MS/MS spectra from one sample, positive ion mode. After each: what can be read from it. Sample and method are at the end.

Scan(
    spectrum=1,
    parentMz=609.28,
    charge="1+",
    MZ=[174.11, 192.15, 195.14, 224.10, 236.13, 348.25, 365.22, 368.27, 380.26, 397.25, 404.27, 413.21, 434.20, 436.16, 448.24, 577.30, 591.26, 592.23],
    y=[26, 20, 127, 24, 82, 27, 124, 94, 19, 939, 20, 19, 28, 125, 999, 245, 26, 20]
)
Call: Ion formula probably C33H41N2O9+. This spectrum alone may not be enough to confirm it. RT 2037 s. Collision energy 35.
Candidates for C33H40N2O9 [M+H]+, with the chance of each: 0.51 Reserpine, COC(=O)C1C2CC3c4[nH]c5cc(OC)ccc5c4CCN3CC2CC(OC(=O)c2cc(OC)c(OC)c(OC)c2)C1OC; 0.06 Methoserpidine, COC(=O)C1C2CC3c4[nH]c5ccc(OC)cc5c4CCN3CC2CC(OC(=O)c2cc(OC)c(OC)c(OC)c2)C1OC; 0.43 none of these

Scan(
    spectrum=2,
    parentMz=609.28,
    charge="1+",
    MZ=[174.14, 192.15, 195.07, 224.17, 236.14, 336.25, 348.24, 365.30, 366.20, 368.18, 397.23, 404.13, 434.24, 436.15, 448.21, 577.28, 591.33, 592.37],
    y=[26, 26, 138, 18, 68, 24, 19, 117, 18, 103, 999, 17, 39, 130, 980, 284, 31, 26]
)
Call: Ion formula probably C33H41N2O9+. This spectrum alone may not be enough to confirm it. RT 2065 s. Collision energy 35.
Candidates for C33H40N2O9 [M+H]+, with the chance of each: 0.50 Reserpine, COC(=O)C1C2CC3c4[nH]c5cc(OC)ccc5c4CCN3CC2CC(OC(=O)c2cc(OC)c(OC)c(OC)c2)C1OC; 0.06 Methoserpidine, COC(=O)C1C2CC3c4[nH]c5ccc(OC)cc5c4CCN3CC2CC(OC(=O)c2cc(OC)c(OC)c(OC)c2)C1OC; 0.44 none of these

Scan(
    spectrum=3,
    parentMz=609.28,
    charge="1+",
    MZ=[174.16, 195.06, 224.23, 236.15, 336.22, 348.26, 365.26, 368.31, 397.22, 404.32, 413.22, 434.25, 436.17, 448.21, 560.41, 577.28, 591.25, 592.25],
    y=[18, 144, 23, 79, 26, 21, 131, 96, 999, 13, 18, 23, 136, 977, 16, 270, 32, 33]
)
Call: Ion formula probably C33H41N2O9+. This spectrum alone may not be enough to confirm it. RT 2066 s. Collision energy 35.
Candidates for C33H40N2O9 [M+H]+, with the chance of each: 0.51 Reserpine, COC(=O)C1C2CC3c4[nH]c5cc(OC)ccc5c4CCN3CC2CC(OC(=O)c2cc(OC)c(OC)c(OC)c2)C1OC; 0.06 Methoserpidine, COC(=O)C1C2CC3c4[nH]c5ccc(OC)cc5c4CCN3CC2CC(OC(=O)c2cc(OC)c(OC)c(OC)c2)C1OC; 0.43 none of these

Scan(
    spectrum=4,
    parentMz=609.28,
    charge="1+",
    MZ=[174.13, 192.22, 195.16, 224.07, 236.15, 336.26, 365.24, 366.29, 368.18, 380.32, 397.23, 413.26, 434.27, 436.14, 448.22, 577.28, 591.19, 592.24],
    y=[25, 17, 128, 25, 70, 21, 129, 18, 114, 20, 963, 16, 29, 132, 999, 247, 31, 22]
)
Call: Ion formula probably C33H41N2O9+. This spectrum alone may not be enough to confirm it. RT 2083 s. Collision energy 35.
Candidates for C33H40N2O9 [M+H]+, with the chance of each: 0.51 Reserpine, COC(=O)C1C2CC3c4[nH]c5cc(OC)ccc5c4CCN3CC2CC(OC(=O)c2cc(OC)c(OC)c(OC)c2)C1OC; 0.06 Methoserpidine, COC(=O)C1C2CC3c4[nH]c5ccc(OC)cc5c4CCN3CC2CC(OC(=O)c2cc(OC)c(OC)c(OC)c2)C1OC; 0.43 none of these

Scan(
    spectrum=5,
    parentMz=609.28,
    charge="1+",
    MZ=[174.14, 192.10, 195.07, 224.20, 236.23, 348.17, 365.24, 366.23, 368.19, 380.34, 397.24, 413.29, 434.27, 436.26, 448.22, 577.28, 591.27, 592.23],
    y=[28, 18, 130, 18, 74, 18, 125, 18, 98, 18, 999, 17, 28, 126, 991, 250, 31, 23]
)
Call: Ion formula probably C33H41N2O9+. This spectrum alone may not be enough to confirm it. RT 2090 s. Collision energy 35.
Candidates for C33H40N2O9 [M+H]+, with the chance of each: 0.51 Reserpine, COC(=O)C1C2CC3c4[nH]c5cc(OC)ccc5c4CCN3CC2CC(OC(=O)c2cc(OC)c(OC)c(OC)c2)C1OC; 0.06 Methoserpidine, COC(=O)C1C2CC3c4[nH]c5ccc(OC)cc5c4CCN3CC2CC(OC(=O)c2cc(OC)c(OC)c(OC)c2)C1OC; 0.43 none of these

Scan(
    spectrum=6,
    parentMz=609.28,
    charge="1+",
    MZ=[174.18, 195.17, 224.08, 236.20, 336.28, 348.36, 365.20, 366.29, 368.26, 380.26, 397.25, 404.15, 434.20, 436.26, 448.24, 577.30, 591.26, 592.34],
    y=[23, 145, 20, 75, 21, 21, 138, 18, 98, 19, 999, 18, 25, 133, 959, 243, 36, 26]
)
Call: Ion formula probably C33H41N2O9+. This spectrum alone may not be enough to confirm it. RT 2119 s. Collision energy 35.

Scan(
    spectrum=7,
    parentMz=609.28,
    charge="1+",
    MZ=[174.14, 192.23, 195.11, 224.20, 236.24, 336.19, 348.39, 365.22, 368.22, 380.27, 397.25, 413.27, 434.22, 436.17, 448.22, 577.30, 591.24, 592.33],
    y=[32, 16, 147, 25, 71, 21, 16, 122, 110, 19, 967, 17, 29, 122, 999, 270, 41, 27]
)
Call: Ion formula probably C33H41N2O9+. This spectrum alone may not be enough to confirm it. RT 2148 s. Collision energy 35.
Candidates for C33H40N2O9 [M+H]+, with the chance of each: 0.50 Reserpine, COC(=O)C1C2CC3c4[nH]c5cc(OC)ccc5c4CCN3CC2CC(OC(=O)c2cc(OC)c(OC)c(OC)c2)C1OC; 0.06 Methoserpidine, COC(=O)C1C2CC3c4[nH]c5ccc(OC)cc5c4CCN3CC2CC(OC(=O)c2cc(OC)c(OC)c(OC)c2)C1OC; 0.44 none of these

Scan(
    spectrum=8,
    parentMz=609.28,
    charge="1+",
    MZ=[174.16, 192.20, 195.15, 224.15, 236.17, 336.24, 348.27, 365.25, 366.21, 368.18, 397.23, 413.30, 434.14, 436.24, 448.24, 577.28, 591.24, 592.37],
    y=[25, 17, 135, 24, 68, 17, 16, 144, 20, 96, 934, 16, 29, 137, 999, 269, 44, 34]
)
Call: Ion formula probably C33H41N2O9+. This spectrum alone may not be enough to confirm it. RT 2165 s. Collision energy 35.

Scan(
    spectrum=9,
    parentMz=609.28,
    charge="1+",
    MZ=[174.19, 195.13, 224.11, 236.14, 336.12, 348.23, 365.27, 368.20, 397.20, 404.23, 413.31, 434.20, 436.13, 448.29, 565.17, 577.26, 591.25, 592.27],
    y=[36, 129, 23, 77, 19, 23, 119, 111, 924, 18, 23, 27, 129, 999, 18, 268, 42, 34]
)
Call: Ion formula probably C33H41N2O9+. This spectrum alone may not be enough to confirm it. RT 2166 s. Collision energy 35.
Candidates for C33H40N2O9 [M+H]+, with the chance of each: 0.51 Reserpine, COC(=O)C1C2CC3c4[nH]c5cc(OC)ccc5c4CCN3CC2CC(OC(=O)c2cc(OC)c(OC)c(OC)c2)C1OC; 0.06 Methoserpidine, COC(=O)C1C2CC3c4[nH]c5ccc(OC)cc5c4CCN3CC2CC(OC(=O)c2cc(OC)c(OC)c(OC)c2)C1OC; 0.43 none of these

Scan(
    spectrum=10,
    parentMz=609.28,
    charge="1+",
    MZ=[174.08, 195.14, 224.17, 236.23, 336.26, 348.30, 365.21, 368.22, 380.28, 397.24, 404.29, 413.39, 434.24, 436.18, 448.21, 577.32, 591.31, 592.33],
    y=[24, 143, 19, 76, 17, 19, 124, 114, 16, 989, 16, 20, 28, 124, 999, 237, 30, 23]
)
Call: Ion formula probably C33H41N2O9+. This spectrum alone may not be enough to confirm it. RT 2323 s. Collision energy 35.
Candidates for C33H40N2O9 [M+H]+, with the chance of each: 0.51 Reserpine, COC(=O)C1C2CC3c4[nH]c5cc(OC)ccc5c4CCN3CC2CC(OC(=O)c2cc(OC)c(OC)c(OC)c2)C1OC; 0.06 Methoserpidine, COC(=O)C1C2CC3c4[nH]c5ccc(OC)cc5c4CCN3CC2CC(OC(=O)c2cc(OC)c(OC)c(OC)c2)C1OC; 0.43 none of these

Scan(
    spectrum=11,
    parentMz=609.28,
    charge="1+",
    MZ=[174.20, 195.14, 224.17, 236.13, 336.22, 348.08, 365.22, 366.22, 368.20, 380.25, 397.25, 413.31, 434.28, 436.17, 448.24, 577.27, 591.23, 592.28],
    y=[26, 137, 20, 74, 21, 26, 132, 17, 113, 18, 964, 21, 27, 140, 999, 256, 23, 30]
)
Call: Ion formula probably C33H41N2O9+. This spectrum alone may not be enough to confirm it. RT 2347 s. Collision energy 35.
Candidates for C33H40N2O9 [M+H]+, with the chance of each: 0.51 Reserpine, COC(=O)C1C2CC3c4[nH]c5cc(OC)ccc5c4CCN3CC2CC(OC(=O)c2cc(OC)c(OC)c(OC)c2)C1OC; 0.06 Methoserpidine, COC(=O)C1C2CC3c4[nH]c5ccc(OC)cc5c4CCN3CC2CC(OC(=O)c2cc(OC)c(OC)c(OC)c2)C1OC; 0.43 none of these

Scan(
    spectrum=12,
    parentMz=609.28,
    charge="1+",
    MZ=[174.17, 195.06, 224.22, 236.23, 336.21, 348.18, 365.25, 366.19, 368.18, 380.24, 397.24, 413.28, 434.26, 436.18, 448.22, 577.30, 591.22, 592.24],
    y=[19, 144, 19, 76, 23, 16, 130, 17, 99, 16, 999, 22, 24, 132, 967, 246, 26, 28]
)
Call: Ion formula probably C33H41N2O9+. This spectrum alone may not be enough to confirm it. RT 2351 s. Collision energy 35.
Candidates for C33H40N2O9 [M+H]+, with the chance of each: 0.51 Reserpine, COC(=O)C1C2CC3c4[nH]c5cc(OC)ccc5c4CCN3CC2CC(OC(=O)c2cc(OC)c(OC)c(OC)c2)C1OC; 0.06 Methoserpidine, COC(=O)C1C2CC3c4[nH]c5ccc(OC)cc5c4CCN3CC2CC(OC(=O)c2cc(OC)c(OC)c(OC)c2)C1OC; 0.43 none of these

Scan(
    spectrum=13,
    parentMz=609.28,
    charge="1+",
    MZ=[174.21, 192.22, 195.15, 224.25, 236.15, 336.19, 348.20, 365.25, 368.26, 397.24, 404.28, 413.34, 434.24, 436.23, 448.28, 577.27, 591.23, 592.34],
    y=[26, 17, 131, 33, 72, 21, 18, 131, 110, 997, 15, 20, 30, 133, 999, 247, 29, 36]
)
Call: Ion formula probably C33H41N2O9+. This spectrum alone may not be enough to confirm it. RT 2355 s. Collision energy 35.
Candidates for C33H40N2O9 [M+H]+, with the chance of each: 0.51 Reserpine, COC(=O)C1C2CC3c4[nH]c5cc(OC)ccc5c4CCN3CC2CC(OC(=O)c2cc(OC)c(OC)c(OC)c2)C1OC; 0.06 Methoserpidine, COC(=O)C1C2CC3c4[nH]c5ccc(OC)cc5c4CCN3CC2CC(OC(=O)c2cc(OC)c(OC)c(OC)c2)C1OC; 0.43 none of these

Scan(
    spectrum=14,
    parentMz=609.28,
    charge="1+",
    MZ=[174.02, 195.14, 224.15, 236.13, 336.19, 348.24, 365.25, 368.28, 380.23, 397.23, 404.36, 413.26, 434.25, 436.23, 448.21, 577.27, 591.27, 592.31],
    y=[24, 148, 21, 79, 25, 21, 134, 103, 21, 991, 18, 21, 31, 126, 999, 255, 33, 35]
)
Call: Tentatively Reserpine, COC(=O)C1C2CC3c4[nH]c5cc(OC)ccc5c4CCN3CC2CC(OC(=O)c2cc(OC)c(OC)c(OC)c2)C1OC (C33H40N2O9, [M+H]+). This spectrum alone may not be enough to confirm it. RT 2358 s. Collision energy 35.
Candidates for C33H40N2O9 [M+H]+, with the chance of each: 0.51 Reserpine, COC(=O)C1C2CC3c4[nH]c5cc(OC)ccc5c4CCN3CC2CC(OC(=O)c2cc(OC)c(OC)c(OC)c2)C1OC; 0.07 Methoserpidine, COC(=O)C1C2CC3c4[nH]c5ccc(OC)cc5c4CCN3CC2CC(OC(=O)c2cc(OC)c(OC)c(OC)c2)C1OC; 0.42 none of these

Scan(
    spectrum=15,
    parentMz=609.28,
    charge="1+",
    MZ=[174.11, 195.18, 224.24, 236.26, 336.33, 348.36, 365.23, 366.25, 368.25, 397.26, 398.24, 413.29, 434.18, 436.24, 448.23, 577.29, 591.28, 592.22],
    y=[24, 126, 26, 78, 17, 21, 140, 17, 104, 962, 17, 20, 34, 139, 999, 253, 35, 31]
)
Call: Ion formula probably C33H41N2O9+. This spectrum alone may not be enough to confirm it. RT 2365 s. Collision energy 35.
Candidates for C33H40N2O9 [M+H]+, with the chance of each: 0.51 Reserpine, COC(=O)C1C2CC3c4[nH]c5cc(OC)ccc5c4CCN3CC2CC(OC(=O)c2cc(OC)c(OC)c(OC)c2)C1OC; 0.06 Methoserpidine, COC(=O)C1C2CC3c4[nH]c5ccc(OC)cc5c4CCN3CC2CC(OC(=O)c2cc(OC)c(OC)c(OC)c2)C1OC; 0.43 none of these

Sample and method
Listed for the study as a whole: Glycyrrhiza glabra, Glycyrrhiza pallidiflora, Glycyrrhiza uralensis
Acquired on: LTQ-FT (Thermo Fisher Scientific)
This injection: tissue: leaf; isolate: KDRI2022_SE34_GU0001; organism: Glycyrrhiza uralensis
Dataset: Comparison of leaf metabolits among Glycyrrhiza species
Repository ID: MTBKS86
